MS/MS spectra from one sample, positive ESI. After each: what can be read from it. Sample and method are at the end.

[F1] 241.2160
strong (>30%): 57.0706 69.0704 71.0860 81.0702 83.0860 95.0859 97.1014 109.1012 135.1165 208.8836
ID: By mass alone: 109.1012 C8H13+, 97.1014 C7H13+, 95.0859 C7H11+, 83.0860 C6H11+, 81.0702 C6H9+, 71.0860 C5H11+, 69.0704 C5H9+, 57.0706 C4H9+. Observed at 5.0 min.

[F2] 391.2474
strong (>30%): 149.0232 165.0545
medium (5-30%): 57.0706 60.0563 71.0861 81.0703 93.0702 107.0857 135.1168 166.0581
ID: By mass alone: 107.0857 C8H11+, 93.0702 C7H9+, 81.0703 C6H9+, 71.0861 C5H11+, 57.0706 C4H9+. Observed at 5.0 min.

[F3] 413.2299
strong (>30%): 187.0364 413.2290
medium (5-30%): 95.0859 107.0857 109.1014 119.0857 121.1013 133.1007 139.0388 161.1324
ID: By mass alone: 161.1324 C12H17+, 119.0857 C9H11+, 109.1014 C8H13+, 107.0857 C8H11+, 95.0859 C7H11+. Observed at 5.0 min.

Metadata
Species: Euphorbiaceae
Mass spectrometer: Q-Exactive Plus
Preparation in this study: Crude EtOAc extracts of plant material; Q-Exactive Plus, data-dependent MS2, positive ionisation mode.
Extract: ethyl acetate
Material: plant crude extract
Method: Q-Exactive Plus, ddMS2, positive mode
Setting: New Caledonia
Data set: New Caledonian Euphorbiaceae part1
Keywords: euphorbiaceae, new-caledonia
